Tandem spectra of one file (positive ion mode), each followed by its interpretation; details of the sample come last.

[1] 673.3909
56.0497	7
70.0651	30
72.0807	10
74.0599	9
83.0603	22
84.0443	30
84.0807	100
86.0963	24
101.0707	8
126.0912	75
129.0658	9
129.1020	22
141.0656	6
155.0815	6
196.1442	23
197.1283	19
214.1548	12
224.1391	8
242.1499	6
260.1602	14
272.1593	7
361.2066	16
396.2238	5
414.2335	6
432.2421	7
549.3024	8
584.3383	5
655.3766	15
Small ions: 155.0815 C7H11N2O2+, 141.0656 C6H9N2O2+, 129.1020 C6H13N2O+, 129.0658 C5H9N2O2+, 126.0912 C7H12NO+, 101.0707 C4H9N2O+, 86.0963 C5H12N+, 84.0807 C5H10N+, 84.0443 C4H6NO+, 83.0603 C4H7N2+, 74.0599 C3H8NO+, 72.0807 C4H10N+, 70.0651 C4H8N+, 56.0497 C3H6N+. Candidate ion formulas, none certain: C34H53N6O8+, score 0.36. tR 207 s.

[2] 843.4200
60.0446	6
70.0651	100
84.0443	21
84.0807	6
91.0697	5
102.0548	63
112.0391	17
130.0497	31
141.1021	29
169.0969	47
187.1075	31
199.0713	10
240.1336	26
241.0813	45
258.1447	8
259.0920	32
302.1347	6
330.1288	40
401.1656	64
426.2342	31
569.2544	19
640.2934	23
Ion formula probably C35H59N10O14+. Another ion of the same compound would help confirm this. Estimated probability 0.82. tR 214 s.
Peaks:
330.1288 = C13H20N3O7+
259.0920 = C10H15N2O6+
258.1447 = C11H20N3O4+
241.0813 = C10H13N2O5+
240.1336 = C11H18N3O3+
199.0713 = C8H11N2O4+
187.1075 = C8H15N2O3+
169.0969 = C8H13N2O2+
141.1021 = C7H13N2O+
130.0497 = C5H8NO3+
112.0391 = C5H6NO2+
102.0548 = C4H8NO2+
84.0807 = C5H10N+
84.0443 = C4H6NO+
70.0651 = C4H8N+
60.0446 = C2H6NO+

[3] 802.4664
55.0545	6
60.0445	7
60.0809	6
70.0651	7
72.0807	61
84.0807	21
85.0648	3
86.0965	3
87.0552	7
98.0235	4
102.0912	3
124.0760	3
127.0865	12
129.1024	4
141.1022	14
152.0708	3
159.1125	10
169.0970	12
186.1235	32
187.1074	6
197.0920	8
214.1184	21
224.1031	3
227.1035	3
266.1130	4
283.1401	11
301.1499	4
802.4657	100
Small ions: 169.0970 C8H13N2O2+, 159.1125 C7H15N2O2+, 141.1022 C7H13N2O+, 129.1024 C6H13N2O+, 127.0865 C6H11N2O+, 124.0760 C7H10NO+, 98.0235 C4H4NO2+, 87.0552 C3H7N2O+, 84.0807 C5H10N+, 72.0807 C4H10N+, 70.0651 C4H8N+, 60.0809 C3H10N+, 60.0445 C2H6NO+, 55.0545 C4H7+. tR 208 s.

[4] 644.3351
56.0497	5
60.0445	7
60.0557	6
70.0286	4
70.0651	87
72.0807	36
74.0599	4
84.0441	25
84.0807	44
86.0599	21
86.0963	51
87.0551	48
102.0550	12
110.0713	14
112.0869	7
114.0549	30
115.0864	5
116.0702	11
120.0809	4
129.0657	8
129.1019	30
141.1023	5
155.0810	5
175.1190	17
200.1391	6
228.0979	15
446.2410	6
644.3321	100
Ion C26H46N9O10+, likely [M+H]+ of C26H45N9O10; structure open. Estimated probability 0.74. tR 205 s.
Peaks:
644.3321 = C26H46N9O10+ precursor
228.0979 = C9H14N3O4+
200.1391 = C9H18N3O2+
175.1190 = C6H15N4O2+
155.0810 = C7H11N2O2+
141.1023 = C7H13N2O+
129.1019 = C6H13N2O+
129.0657 = C5H9N2O2+
120.0809 = C8H10N+
116.0702 = C5H10NO2+
115.0864 = C5H11N2O+
114.0549 = C5H8NO2+
112.0869 = C5H10N3+
110.0713 = C5H8N3+
102.0550 = C4H8NO2+
87.0551 = C3H7N2O+
86.0963 = C5H12N+
86.0599 = C4H8NO+
84.0807 = C5H10N+
84.0441 = C4H6NO+
74.0599 = C3H8NO+
72.0807 = C4H10N+
70.0651 = C4H8N+
70.0286 = C3H4NO+
60.0445 = C2H6NO+
56.0497 = C3H6N+

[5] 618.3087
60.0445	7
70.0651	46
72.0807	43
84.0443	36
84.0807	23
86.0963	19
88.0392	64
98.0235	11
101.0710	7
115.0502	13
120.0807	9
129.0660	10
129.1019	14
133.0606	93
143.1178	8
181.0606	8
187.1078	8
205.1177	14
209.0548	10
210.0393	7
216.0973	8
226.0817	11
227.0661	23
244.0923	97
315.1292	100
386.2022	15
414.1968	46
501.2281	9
Ion C25H44N7O11+, likely [M+H]+ of C25H43N7O11; structure open. Likely class: Carboxylic acids and derivatives. Estimated probability 0.89. tR 212 s.
Peaks:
501.2281 = C20H33N6O9+
244.0923 = C9H14N3O5+
227.0661 = C9H11N2O5+
226.0817 = C9H12N3O4+
216.0973 = C8H14N3O4+
210.0393 = C9H8NO5+
209.0548 = C9H9N2O4+
205.1177 = C8H17N2O4+
187.1078 = C8H15N2O3+
181.0606 = C8H9N2O3+
143.1178 = C7H15N2O+
133.0606 = C4H9N2O3+
129.1019 = C6H13N2O+
129.0660 = C5H9N2O2+
120.0807 = C8H10N+
115.0502 = C4H7N2O2+
101.0710 = C4H9N2O+
98.0235 = C4H4NO2+
88.0392 = C3H6NO2+
86.0963 = C5H12N+
84.0807 = C5H10N+
84.0443 = C4H6NO+
72.0807 = C4H10N+
70.0651 = C4H8N+
60.0445 = C2H6NO+
Possible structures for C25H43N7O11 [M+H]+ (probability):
0.15 CC(NC(=O)C(CCC(N)=O)NC(=O)C(N)CC(=O)O)C(=O)NC(C(=O)NC(CO)C(=O)NC(C(=O)O)C(C)C)C(C)C (in silico)
0.85 something else

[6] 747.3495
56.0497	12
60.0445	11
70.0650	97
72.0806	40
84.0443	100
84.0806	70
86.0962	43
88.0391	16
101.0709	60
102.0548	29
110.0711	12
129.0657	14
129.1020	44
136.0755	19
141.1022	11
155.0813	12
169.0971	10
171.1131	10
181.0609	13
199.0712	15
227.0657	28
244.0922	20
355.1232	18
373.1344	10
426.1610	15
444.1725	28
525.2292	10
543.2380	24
Ion formula probably C30H51N8O14+. Estimated probability 0.71. tR 214 s.
Peaks:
444.1725 = C17H26N5O9+
244.0922 = C9H14N3O5+
227.0657 = C9H11N2O5+
199.0712 = C8H11N2O4+
181.0609 = C8H9N2O3+
171.1131 = C8H15N2O2+
169.0971 = C8H13N2O2+
155.0813 = C7H11N2O2+
141.1022 = C7H13N2O+
136.0755 = C8H10NO+
129.1020 = C6H13N2O+
129.0657 = C5H9N2O2+
110.0711 = C5H8N3+
102.0548 = C4H8NO2+
101.0709 = C4H9N2O+
88.0391 = C3H6NO2+
86.0962 = C5H12N+
84.0806 = C5H10N+
84.0443 = C4H6NO+
72.0806 = C4H10N+
70.0650 = C4H8N+
60.0445 = C2H6NO+
56.0497 = C3H6N+

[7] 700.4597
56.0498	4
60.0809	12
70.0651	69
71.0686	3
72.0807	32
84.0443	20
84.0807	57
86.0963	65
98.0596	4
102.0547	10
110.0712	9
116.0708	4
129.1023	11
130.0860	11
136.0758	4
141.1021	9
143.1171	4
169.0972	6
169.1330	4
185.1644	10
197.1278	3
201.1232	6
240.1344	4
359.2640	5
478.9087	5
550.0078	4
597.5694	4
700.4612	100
Small ions: 169.0972 C8H13N2O2+, 141.1021 C7H13N2O+, 136.0758 C8H10NO+, 130.0860 C6H12NO2+, 129.1023 C6H13N2O+, 116.0708 C5H10NO2+, 110.0712 C5H8N3+, 102.0547 C4H8NO2+, 98.0596 C5H8NO+, 86.0963 C5H12N+, 84.0807 C5H10N+, 84.0443 C4H6NO+, 72.0807 C4H10N+, 70.0651 C4H8N+, 60.0809 C3H10N+, 56.0498 C3H6N+. tR 214 s.

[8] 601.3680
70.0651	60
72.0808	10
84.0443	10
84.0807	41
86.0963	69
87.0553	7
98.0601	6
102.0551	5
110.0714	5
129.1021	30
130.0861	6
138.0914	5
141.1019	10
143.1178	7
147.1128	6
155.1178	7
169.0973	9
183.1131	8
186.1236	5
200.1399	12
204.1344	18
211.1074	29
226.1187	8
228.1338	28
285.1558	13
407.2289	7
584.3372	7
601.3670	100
Ion C26H49N8O8+, likely [M+H]+ of C26H48N8O8; structure open. Estimated probability 0.84. tR 207 s.
Peaks:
601.3670 = C26H49N8O8+ precursor
407.2289 = C20H31N4O5+
228.1338 = C10H18N3O3+
226.1187 = C10H16N3O3+
211.1074 = C10H15N2O3+
204.1344 = C8H18N3O3+
200.1399 = C9H18N3O2+
186.1236 = C8H16N3O2+
183.1131 = C9H15N2O2+
169.0973 = C8H13N2O2+
155.1178 = C8H15N2O+
147.1128 = C6H15N2O2+
143.1178 = C7H15N2O+
141.1019 = C7H13N2O+
138.0914 = C8H12NO+
130.0861 = C6H12NO2+
129.1021 = C6H13N2O+
110.0714 = C5H8N3+
102.0551 = C4H8NO2+
98.0601 = C5H8NO+
87.0553 = C3H7N2O+
86.0963 = C5H12N+
84.0807 = C5H10N+
84.0443 = C4H6NO+
72.0808 = C4H10N+
70.0651 = C4H8N+

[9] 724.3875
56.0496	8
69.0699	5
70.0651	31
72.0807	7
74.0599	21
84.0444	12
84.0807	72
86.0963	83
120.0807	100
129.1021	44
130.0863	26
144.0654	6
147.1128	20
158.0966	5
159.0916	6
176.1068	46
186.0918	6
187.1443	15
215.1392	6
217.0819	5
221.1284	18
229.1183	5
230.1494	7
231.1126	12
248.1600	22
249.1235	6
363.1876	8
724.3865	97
Ion C33H54N7O11+, likely [M+H]+ of C33H53N7O11; structure open. Estimated probability 0.79. tR 216 s.
Peaks:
724.3865 = C33H54N7O11+ precursor
363.1876 = C14H27N4O7+
249.1235 = C13H17N2O3+
248.1600 = C10H22N3O4+
231.1126 = C13H15N2O2+
230.1494 = C10H20N3O3+
229.1183 = C10H17N2O4+
221.1284 = C12H17N2O2+
217.0819 = C8H13N2O5+
215.1392 = C10H19N2O3+
187.1443 = C9H19N2O2+
186.0918 = C12H12NO+
176.1068 = C11H14NO+
159.0916 = C10H11N2+
158.0966 = C11H12N+
147.1128 = C6H15N2O2+
144.0654 = C6H10NO3+
130.0863 = C6H12NO2+
129.1021 = C6H13N2O+
120.0807 = C8H10N+
86.0963 = C5H12N+
84.0807 = C5H10N+
84.0444 = C4H6NO+
74.0599 = C3H8NO+
72.0807 = C4H10N+
70.0651 = C4H8N+
69.0699 = C5H9+
56.0496 = C3H6N+

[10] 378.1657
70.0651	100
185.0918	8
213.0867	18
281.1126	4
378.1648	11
[M+H]+ of C18H23N3O6; probably Pro-Asp-Phe, O=C(O)CC(NC(=O)C1CCCN1)C(=O)NC(Cc1ccccc1)C(=O)O or a near isomer. Likely class: Peptidomimetics. Estimated probability 0.74. tR 213 s.
Peaks:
378.1648 = C18H24N3O6+ precursor
281.1126 = C13H17N2O5+ (C5H7NO lost)
213.0867 = C9H13N2O4+
185.0918 = C8H13N2O3+
70.0651 = C4H8N+
Possible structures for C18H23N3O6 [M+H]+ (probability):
0.74 Pro-Asp-Phe, O=C(O)CC(NC(=O)C1CCCN1)C(=O)NC(Cc1ccccc1)C(=O)O
0.26 something else

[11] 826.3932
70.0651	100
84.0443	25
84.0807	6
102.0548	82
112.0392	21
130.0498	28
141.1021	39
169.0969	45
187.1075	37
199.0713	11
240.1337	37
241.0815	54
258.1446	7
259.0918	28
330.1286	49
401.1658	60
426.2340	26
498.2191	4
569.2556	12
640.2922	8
Ion C35H56N9O14+, likely [M+H]+ of C35H55N9O14; structure open. Estimated probability 0.84. tR 214 s.
Peaks:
640.2922 = C27H42N7O11+
259.0918 = C10H15N2O6+
258.1446 = C11H20N3O4+
241.0815 = C10H13N2O5+
240.1337 = C11H18N3O3+
199.0713 = C8H11N2O4+
187.1075 = C8H15N2O3+
169.0969 = C8H13N2O2+
141.1021 = C7H13N2O+
130.0498 = C5H8NO3+
112.0392 = C5H6NO2+
102.0548 = C4H8NO2+
84.0807 = C5H10N+
84.0443 = C4H6NO+
70.0651 = C4H8N+
Possible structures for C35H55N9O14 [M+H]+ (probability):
0.21 CC(=O)NC(CO)C(=O)NC(CCC(=O)O)C(=O)NC(C)C(=O)NC(C)C(=O)N1CCCC1C(=O)NC(C)C(=O)NC(C)C(=O)N1CCCC1C(=O)NC(C)C(=O)O (in silico)
0.79 something else

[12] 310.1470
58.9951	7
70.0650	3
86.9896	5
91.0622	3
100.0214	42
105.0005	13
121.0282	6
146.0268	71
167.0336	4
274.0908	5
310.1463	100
Candidate ion formulas, none certain: C16H24NO3S+, score 0.76. Top candidate: [M+H]+ of C16H23NO3S. Assuming C16H24NO3S+: assigned ions: 146.0268 C5H8NO2S+, 121.0282 C7H5O2+, 105.0005 C3H5O2S+, 100.0214 C4H6NS+, 86.9896 C3H3OS+, 70.0650 C4H8N+, 58.9951 C2H3S+. tR 213 s.

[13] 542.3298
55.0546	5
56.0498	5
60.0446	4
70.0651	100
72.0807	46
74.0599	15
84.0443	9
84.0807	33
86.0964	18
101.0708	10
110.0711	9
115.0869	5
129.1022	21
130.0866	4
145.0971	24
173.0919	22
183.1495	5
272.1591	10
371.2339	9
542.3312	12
Ion formula probably C24H44N7O7+. Another ion of the same compound would help confirm this. Estimated probability 0.58. tR 209 s.
Peaks:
542.3312 = C24H44N7O7+ precursor
183.1495 = C10H19N2O+
173.0919 = C7H13N2O3+
145.0971 = C6H13N2O2+
130.0866 = C6H12NO2+
129.1022 = C6H13N2O+
115.0869 = C5H11N2O+
110.0711 = C5H8N3+
101.0708 = C4H9N2O+
86.0964 = C5H12N+
84.0807 = C5H10N+
84.0443 = C4H6NO+
74.0599 = C3H8NO+
72.0807 = C4H10N+
70.0651 = C4H8N+
60.0446 = C2H6NO+
56.0498 = C3H6N+
55.0546 = C4H7+

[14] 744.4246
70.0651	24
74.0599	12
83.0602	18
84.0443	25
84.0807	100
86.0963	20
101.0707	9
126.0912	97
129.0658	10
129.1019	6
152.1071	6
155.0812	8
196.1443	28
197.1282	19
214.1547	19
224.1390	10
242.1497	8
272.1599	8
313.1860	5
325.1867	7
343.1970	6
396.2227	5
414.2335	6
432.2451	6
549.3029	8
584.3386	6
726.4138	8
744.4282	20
Ion formula probably C32H58N9O11+. Estimated probability 0.55. tR 209 s.
Peaks:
744.4282 = C32H58N9O11+ precursor
726.4138 = C32H56N9O10+ (H2O lost)
584.3386 = C26H46N7O8+
325.1867 = C15H25N4O4+
272.1599 = C12H22N3O4+
242.1497 = C11H20N3O3+
224.1390 = C11H18N3O2+
214.1547 = C10H20N3O2+
197.1282 = C10H17N2O2+
196.1443 = C10H18N3O+
155.0812 = C7H11N2O2+
152.1071 = C9H14NO+
129.1019 = C6H13N2O+
129.0658 = C5H9N2O2+
126.0912 = C7H12NO+
101.0707 = C4H9N2O+
86.0963 = C5H12N+
84.0807 = C5H10N+
84.0443 = C4H6NO+
83.0602 = C4H7N2+
74.0599 = C3H8NO+
70.0651 = C4H8N+

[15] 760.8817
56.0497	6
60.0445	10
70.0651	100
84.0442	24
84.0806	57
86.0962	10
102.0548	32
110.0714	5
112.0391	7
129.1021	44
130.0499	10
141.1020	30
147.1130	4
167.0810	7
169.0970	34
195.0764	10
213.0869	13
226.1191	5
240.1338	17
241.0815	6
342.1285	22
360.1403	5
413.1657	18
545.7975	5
Small ions: 169.0970 C8H13N2O2+, 167.0810 C8H11N2O2+, 141.1020 C7H13N2O+, 130.0499 C5H8NO3+, 129.1021 C6H13N2O+, 112.0391 C5H6NO2+, 110.0714 C5H8N3+, 102.0548 C4H8NO2+, 86.0962 C5H12N+, 84.0806 C5H10N+, 84.0442 C4H6NO+, 70.0651 C4H8N+, 60.0445 C2H6NO+, 56.0497 C3H6N+. tR 216 s.

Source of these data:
Source: Mus musculus
Instrument: Q Exactive
Study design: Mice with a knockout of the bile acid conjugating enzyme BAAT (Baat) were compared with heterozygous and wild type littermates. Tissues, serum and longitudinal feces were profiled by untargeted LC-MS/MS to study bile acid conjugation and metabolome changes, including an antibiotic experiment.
Run details: material: ileum; extract: 70% methanol
Data set: BAAT knockout mouse metabolome
